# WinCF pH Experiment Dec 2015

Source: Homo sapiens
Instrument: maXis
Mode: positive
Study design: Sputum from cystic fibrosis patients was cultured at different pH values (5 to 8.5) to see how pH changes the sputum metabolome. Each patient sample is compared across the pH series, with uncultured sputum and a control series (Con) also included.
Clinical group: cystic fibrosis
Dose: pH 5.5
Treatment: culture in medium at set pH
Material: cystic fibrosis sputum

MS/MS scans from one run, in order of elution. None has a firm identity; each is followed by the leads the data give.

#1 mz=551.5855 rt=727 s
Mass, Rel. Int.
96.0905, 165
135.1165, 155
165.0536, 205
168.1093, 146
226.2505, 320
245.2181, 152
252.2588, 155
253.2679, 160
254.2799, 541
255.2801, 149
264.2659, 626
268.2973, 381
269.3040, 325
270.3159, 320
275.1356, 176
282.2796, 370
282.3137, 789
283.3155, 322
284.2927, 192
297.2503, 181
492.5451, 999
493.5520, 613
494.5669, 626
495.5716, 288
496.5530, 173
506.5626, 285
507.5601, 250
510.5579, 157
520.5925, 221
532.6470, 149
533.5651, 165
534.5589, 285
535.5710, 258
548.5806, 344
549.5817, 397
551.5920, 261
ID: Losses from the precursor: NH3 to 534.5589, CH3NO to 506.5626. Low-mass fragments fit 135.1165 C10H15+. Candidate ion formulas, none certain: C36H75N2O+ (58% of fragment height). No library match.

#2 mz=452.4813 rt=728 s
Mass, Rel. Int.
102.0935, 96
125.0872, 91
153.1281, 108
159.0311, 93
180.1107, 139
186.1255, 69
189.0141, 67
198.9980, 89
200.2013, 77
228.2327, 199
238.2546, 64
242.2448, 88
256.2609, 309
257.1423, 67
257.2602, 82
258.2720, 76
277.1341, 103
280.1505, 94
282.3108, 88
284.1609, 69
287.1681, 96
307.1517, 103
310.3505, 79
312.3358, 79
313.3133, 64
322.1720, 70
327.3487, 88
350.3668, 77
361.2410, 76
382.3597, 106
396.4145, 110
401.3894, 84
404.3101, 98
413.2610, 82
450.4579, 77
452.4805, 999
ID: Best ion formula, uncertain: C30H62NO+. A better scan would help confirm this.

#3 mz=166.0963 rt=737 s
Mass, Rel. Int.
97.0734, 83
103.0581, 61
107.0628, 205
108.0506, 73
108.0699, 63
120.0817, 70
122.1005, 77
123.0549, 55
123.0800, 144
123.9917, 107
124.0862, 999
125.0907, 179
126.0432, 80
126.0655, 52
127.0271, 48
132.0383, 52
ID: Likely formula C8H11N3O ([M+H]+, ion C8H12N3O+). A better scan would help confirm this.
Annotated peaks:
- 123.0549 = C6H7N2O+
- 124.0862 = C6H10N3+
- 126.0655 = C5H8N3O+

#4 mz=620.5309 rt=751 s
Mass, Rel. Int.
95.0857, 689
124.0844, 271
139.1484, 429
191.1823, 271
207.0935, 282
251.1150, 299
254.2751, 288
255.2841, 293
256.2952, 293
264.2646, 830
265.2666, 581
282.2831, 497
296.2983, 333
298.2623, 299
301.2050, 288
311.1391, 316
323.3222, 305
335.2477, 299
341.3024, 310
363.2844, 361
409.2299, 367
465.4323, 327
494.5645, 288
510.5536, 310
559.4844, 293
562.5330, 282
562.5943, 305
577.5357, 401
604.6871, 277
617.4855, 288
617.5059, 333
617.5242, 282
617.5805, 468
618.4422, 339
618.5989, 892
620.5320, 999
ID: Best ion formula, uncertain: C39H71O5+. What was isolated is the M+1 isotope of that ion.

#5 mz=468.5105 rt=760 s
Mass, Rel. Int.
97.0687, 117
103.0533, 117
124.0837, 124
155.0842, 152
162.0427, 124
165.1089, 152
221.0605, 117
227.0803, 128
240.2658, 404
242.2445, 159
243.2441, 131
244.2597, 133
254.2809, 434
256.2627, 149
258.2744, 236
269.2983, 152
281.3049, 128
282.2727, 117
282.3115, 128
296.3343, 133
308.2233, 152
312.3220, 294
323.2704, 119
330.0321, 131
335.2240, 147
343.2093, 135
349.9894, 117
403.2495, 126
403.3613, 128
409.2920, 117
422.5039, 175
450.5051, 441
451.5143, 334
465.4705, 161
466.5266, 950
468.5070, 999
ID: Losses from the precursor: CH2O2 to 422.5039. Low-mass fragments fit 103.0533 C8H7+. No formula scored well. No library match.

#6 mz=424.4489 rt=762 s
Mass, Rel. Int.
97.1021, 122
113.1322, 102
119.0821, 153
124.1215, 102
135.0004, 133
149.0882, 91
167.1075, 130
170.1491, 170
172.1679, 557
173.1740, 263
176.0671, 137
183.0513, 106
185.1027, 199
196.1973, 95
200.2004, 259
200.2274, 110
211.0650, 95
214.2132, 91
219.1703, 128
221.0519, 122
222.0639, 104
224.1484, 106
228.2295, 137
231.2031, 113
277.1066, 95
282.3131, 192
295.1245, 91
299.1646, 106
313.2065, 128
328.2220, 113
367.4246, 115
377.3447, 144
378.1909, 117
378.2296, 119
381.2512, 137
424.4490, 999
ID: Best ion formula, uncertain: C28H58NO+. Much of the strong signal is not assigned to this ion.

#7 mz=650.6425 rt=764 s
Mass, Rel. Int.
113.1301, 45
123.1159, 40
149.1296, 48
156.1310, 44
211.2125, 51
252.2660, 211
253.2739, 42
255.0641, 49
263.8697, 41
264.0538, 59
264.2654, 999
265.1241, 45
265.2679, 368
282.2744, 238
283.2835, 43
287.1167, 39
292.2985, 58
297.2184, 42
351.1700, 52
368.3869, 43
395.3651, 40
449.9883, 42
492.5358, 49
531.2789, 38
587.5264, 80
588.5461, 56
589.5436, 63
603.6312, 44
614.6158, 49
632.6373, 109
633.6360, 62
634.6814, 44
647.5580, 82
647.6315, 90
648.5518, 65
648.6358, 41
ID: Best ion formula, uncertain: C42H84NO3+. A better scan would help confirm this. Much of the strong signal is not assigned to this ion.

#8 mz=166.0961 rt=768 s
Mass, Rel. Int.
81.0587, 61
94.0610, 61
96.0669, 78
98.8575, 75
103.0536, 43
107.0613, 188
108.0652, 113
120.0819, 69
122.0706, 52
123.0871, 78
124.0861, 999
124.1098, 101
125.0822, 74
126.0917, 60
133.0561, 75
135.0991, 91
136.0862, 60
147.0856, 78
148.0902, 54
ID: Likely formula C8H11N3O ([M+H]+, ion C8H12N3O+). A better scan would help confirm this.
Annotated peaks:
- 122.0706 = C6H8N3+
- 124.0861 = C6H10N3+
- 136.0862 = C7H10N3+
